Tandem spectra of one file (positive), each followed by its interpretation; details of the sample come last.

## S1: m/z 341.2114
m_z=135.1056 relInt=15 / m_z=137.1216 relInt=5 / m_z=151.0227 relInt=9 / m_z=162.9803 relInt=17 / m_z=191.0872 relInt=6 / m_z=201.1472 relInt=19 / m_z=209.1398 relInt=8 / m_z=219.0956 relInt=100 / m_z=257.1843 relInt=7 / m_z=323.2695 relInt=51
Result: Ion formula C22H29O3+; adduct and structure open. A better scan would help confirm this. Some main peaks are unassigned, so the spectrum may be mixed. Retention 17.0 min.

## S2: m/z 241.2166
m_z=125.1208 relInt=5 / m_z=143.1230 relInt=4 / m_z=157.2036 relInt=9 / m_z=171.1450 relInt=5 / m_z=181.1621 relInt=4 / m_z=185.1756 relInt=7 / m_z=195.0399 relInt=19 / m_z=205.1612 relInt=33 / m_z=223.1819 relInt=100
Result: Tentative composition C15H29O2+. Some main peaks are unassigned, so the spectrum may be mixed. Retention 16.8 min.

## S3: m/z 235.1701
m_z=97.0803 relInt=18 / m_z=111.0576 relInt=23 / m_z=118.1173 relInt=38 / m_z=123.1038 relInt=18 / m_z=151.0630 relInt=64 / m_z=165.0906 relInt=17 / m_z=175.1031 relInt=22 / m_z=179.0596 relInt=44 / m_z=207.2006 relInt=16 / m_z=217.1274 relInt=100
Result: Tentative composition C15H23O2+. A better scan would help confirm this. Some main peaks are unassigned, so the spectrum may be mixed. Retention 17.4 min.

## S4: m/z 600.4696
m_z=117.0911 relInt=10 ion=C6H13O2+ / m_z=133.0862 relInt=100 ion=C6H13O3+ / m_z=140.1436 relInt=10 / m_z=177.1124 relInt=28 ion=C8H17O4+ / m_z=257.2491 relInt=4 ion=C16H33O2+ / m_z=487.4248 relInt=6
Result: [M+NH4]+ of C30H62O10; probably Polidocanol, CCCCCCCCCCCCOCCOCCOCCOCCOCCOCCOCCOCCOCCO or a near isomer. Likely class: Organooxygen compounds. Retention 17.7 min.
Structure candidates for C30H62O10 [M+NH4]+, most likely first: 0.89 Polidocanol, CCCCCCCCCCCCOCCOCCOCCOCCOCCOCCOCCOCCOCCO | 0.11 not listed

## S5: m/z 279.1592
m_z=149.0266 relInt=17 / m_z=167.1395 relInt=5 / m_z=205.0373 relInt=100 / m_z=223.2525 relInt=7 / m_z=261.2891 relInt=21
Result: Ion formula C16H23O4+; adduct and structure open. A better scan would help confirm this. Some main peaks are unassigned, so the spectrum may be mixed. Retention 17.5 min.

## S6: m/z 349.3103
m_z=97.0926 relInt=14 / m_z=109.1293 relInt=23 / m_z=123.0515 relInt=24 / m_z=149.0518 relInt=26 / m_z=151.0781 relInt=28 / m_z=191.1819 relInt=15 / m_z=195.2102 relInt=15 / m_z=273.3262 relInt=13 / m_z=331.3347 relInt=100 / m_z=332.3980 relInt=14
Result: Ion formula C23H41O2+; adduct and structure open. A better scan would help confirm this. Some main peaks are unassigned, so the spectrum may be mixed. Retention 17.3 min.

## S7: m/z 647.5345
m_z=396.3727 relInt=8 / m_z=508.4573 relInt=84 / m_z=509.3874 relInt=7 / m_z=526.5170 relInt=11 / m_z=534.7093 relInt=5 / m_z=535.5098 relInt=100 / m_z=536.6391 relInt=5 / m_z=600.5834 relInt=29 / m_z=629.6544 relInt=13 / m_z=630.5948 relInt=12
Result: Reads as inorganic or metal-containing ion. A better scan would help confirm this. Retention 16.5 min.

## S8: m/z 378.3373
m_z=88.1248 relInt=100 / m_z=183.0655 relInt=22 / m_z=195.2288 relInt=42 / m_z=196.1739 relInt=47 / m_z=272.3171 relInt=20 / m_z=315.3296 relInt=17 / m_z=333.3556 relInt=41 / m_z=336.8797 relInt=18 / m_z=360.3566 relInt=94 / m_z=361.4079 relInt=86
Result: Tentative composition C24H44NO2+. Some main peaks are unassigned, so the spectrum may be mixed. Retention 17.9 min.

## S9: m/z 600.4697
m_z=97.1009 relInt=5 ion=C7H13+ / m_z=111.1167 relInt=5 ion=C8H15+ / m_z=117.0911 relInt=9 ion=C6H13O2+ / m_z=133.0862 relInt=100 ion=C6H13O3+ / m_z=140.1436 relInt=18 / m_z=177.1125 relInt=30 ion=C8H17O4+ / m_z=460.4129 relInt=13 / m_z=461.4189 relInt=5 / m_z=487.4245 relInt=11
Result: [M+NH4]+ of C30H62O10; a weak lead is Polidocanol, CCCCCCCCCCCCOCCOCCOCCOCCOCCOCCOCCOCCOCCO or something close to it. Likely class: Organooxygen compounds. Retention 16.6 min.
Structure candidates for C30H62O10 [M+NH4]+, most likely first: 0.60 Polidocanol, CCCCCCCCCCCCOCCOCCOCCOCCOCCOCCOCCOCCOCCO | 0.40 not listed

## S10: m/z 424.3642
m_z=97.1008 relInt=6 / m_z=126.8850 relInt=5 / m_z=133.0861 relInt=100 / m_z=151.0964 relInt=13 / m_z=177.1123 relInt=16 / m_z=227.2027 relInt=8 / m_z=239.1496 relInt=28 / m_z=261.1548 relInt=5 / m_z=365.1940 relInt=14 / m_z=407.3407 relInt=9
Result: By mass alone: 133.0861 C6H13O3+, 97.1008 C7H13+. Retention 17.5 min.

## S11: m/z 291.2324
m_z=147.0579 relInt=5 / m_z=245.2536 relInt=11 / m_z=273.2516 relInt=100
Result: Ion formula C19H31O2+; adduct and structure open. A better scan would help confirm this. Some main peaks are unassigned, so the spectrum may be mixed. Retention 17.7 min.

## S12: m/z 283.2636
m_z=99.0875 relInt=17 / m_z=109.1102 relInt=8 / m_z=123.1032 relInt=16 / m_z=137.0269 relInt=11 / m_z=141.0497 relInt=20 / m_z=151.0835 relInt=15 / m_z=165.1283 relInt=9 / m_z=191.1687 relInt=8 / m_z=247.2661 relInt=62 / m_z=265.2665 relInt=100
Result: Tentative composition C18H35O2+. Some main peaks are unassigned, so the spectrum may be mixed. Retention 16.3 min.

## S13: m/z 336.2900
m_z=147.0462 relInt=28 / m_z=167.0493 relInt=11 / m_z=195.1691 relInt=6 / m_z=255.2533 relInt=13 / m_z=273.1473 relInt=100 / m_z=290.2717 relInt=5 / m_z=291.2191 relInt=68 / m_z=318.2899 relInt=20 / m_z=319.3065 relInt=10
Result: Tentative composition C21H38NO2+. Some main peaks are unassigned, so the spectrum may be mixed. Retention 17.8 min.

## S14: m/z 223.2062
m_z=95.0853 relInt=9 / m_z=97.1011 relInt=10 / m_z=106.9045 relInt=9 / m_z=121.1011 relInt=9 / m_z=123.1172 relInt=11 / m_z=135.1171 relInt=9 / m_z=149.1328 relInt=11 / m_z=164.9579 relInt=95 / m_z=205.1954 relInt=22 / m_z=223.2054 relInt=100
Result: C15H27O+; most likely C15H26O as [M+H]+. No structure assigned. Retention 17.0 min.

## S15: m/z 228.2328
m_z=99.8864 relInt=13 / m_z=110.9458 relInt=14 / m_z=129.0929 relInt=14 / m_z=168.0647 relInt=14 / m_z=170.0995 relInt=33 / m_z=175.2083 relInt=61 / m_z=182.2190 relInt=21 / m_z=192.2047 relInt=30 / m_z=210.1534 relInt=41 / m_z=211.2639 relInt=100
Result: Tentative composition C14H30NO+. A better scan would help confirm this. Some main peaks are unassigned, so the spectrum may be mixed. Retention 17.1 min.

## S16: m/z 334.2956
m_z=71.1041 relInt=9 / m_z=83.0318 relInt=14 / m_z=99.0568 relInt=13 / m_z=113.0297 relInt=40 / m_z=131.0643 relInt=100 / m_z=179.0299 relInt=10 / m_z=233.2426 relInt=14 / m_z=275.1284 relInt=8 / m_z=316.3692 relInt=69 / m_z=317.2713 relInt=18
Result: Tentative composition C18H40NO4+. A better scan would help confirm this. Some main peaks are unassigned, so the spectrum may be mixed. Retention 17.7 min.

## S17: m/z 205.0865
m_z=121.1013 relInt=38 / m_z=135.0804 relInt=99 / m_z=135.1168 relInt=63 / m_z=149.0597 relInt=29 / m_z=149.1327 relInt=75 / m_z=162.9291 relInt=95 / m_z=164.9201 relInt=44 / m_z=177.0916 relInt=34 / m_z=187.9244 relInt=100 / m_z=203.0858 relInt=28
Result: Tentative composition C12H13O3+. This spectrum alone may not be enough to confirm it. Retention 17.8 min.

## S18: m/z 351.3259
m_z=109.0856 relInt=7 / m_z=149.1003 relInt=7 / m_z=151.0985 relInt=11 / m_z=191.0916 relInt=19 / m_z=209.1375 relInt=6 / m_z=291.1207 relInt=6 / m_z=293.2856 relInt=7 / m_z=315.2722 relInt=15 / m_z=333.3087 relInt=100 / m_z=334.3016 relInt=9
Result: Tentative composition C23H43O2+. A better scan would help confirm this. Some main peaks are unassigned, so the spectrum may be mixed. Retention 17.6 min.

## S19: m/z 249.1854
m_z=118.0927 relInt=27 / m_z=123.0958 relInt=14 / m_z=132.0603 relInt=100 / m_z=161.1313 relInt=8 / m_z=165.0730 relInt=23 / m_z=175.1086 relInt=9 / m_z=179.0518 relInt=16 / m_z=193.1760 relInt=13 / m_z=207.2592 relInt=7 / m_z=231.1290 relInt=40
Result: Ion formula C16H25O2+; adduct and structure open. A better scan would help confirm this. Some main peaks are unassigned, so the spectrum may be mixed. Retention 17.7 min.

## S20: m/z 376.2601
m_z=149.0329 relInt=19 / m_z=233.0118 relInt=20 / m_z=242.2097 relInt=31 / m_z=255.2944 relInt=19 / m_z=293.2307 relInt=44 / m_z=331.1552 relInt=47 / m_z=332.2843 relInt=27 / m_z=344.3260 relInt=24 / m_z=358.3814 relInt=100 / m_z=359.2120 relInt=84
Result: Tentative composition C21H34N3O3+. A better scan would help confirm this. Some main peaks are unassigned, so the spectrum may be mixed. Retention 17.2 min.

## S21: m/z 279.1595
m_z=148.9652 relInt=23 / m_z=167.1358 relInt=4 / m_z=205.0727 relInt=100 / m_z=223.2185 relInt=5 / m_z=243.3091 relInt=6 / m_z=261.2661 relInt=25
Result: Ion formula C16H23O4+; adduct and structure open. A better scan would help confirm this. Some main peaks are unassigned, so the spectrum may be mixed. Retention 16.5 min.

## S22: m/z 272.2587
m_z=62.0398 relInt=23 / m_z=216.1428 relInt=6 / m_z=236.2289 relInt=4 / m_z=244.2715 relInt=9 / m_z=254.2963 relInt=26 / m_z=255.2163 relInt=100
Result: Ion formula C16H34NO2+; adduct and structure open. Some main peaks are unassigned, so the spectrum may be mixed. Retention 17.4 min.

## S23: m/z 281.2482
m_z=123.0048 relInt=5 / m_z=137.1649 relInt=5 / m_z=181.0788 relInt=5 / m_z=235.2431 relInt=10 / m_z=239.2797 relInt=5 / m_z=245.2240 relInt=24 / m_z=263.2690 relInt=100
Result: Ion formula C18H33O2+; adduct and structure open. A better scan would help confirm this. Some main peaks are unassigned, so the spectrum may be mixed. Retention 17.1 min.

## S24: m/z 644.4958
m_z=97.1011 relInt=4 ion=C7H13+ / m_z=117.0911 relInt=13 ion=C6H13O2+ / m_z=131.0707 relInt=5 ion=C6H11O3+ / m_z=133.0861 relInt=100 ion=C6H13O3+ / m_z=177.1124 relInt=31 ion=C8H17O4+ / m_z=221.1391 relInt=4 ion=C10H21O5+ / m_z=257.2480 relInt=7 ion=C16H33O2+
Result: [M+NH4]+ of C32H66O11; a weak lead is CCCCCCCCCCCCOCCOCCOCCOCCOCCOCCOCCOCCOCCOCCO or something close to it. Likely class: Organooxygen compounds. Retention 17.3 min.
Structure candidates for C32H66O11 [M+NH4]+, most likely first: 0.56 CCCCCCCCCCCCOCCOCCOCCOCCOCCOCCOCCOCCOCCOCCO | 0.44 not listed

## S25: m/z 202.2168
m_z=128.9534 relInt=2 / m_z=142.1593 relInt=42 ion=C9H20N+ (loss of C3H8O) / m_z=184.2061 relInt=3 ion=C12H26N+ (loss of H2O) / m_z=202.2170 relInt=100 ion=C12H28NO+ precursor
Result: C12H28NO+; most likely C12H27NO as [M+H]+. No structure assigned. Retention 17.6 min.

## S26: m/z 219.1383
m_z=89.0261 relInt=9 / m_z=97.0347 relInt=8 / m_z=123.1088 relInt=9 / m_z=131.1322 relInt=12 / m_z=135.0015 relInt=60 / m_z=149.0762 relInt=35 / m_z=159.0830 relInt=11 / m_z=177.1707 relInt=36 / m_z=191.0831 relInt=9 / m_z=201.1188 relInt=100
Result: Ion formula C14H19O2+; adduct and structure open. A better scan would help confirm this. Some main peaks are unassigned, so the spectrum may be mixed. Retention 16.7 min.

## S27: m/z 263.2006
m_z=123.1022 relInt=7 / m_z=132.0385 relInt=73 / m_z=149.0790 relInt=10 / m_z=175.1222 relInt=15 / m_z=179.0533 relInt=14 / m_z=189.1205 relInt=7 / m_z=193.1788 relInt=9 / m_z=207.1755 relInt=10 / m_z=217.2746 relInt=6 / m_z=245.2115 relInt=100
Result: Tentative composition C17H27O2+. Some main peaks are unassigned, so the spectrum may be mixed. Retention 16.3 min.

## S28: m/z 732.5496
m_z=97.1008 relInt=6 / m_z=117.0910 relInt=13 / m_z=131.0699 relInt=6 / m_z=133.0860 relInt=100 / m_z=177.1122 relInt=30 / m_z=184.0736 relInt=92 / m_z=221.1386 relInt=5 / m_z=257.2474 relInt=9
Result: By mass alone: 133.0860 C6H13O3+, 117.0910 C6H13O2+, 97.1008 C7H13+. Retention 16.9 min.

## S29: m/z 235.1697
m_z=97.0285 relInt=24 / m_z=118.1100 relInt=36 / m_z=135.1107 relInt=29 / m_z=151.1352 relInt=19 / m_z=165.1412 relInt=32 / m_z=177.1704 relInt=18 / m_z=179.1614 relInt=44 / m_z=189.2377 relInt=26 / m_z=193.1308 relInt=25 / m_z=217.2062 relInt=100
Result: Tentative composition C15H23O2+. Some main peaks are unassigned, so the spectrum may be mixed. Retention 16.3 min.

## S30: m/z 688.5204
m_z=117.0910 relInt=13 ion=C6H13O2+ / m_z=131.0708 relInt=5 ion=C6H11O3+ / m_z=133.0861 relInt=100 ion=C6H13O3+ / m_z=177.1124 relInt=39 ion=C8H17O4+ / m_z=221.1387 relInt=6 ion=C10H21O5+ / m_z=257.2478 relInt=8 ion=C16H33O2+ / m_z=301.2732 relInt=5 ion=C18H37O3+
Result: [M+NH4]+ of C34H70O12; a weak lead is CCCCCCCCCCCCOCCOCCOCCOCCOCCOCCOCCOCCOCCOCCOCCO or something close to it. Likely class: Organooxygen compounds. Retention 16.3 min.
Structure candidates for C34H70O12 [M+NH4]+, most likely first: 0.68 CCCCCCCCCCCCOCCOCCOCCOCCOCCOCCOCCOCCOCCOCCOCCO | 0.32 not listed

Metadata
Organism or sample type: Homo sapiens
Mass spectrometer: LTQ Orbitrap Velos
Treatment: mock infection (no virus)
Time: 12 h
Method: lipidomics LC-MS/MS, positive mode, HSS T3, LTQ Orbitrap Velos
Material: primary lung fibroblasts
Data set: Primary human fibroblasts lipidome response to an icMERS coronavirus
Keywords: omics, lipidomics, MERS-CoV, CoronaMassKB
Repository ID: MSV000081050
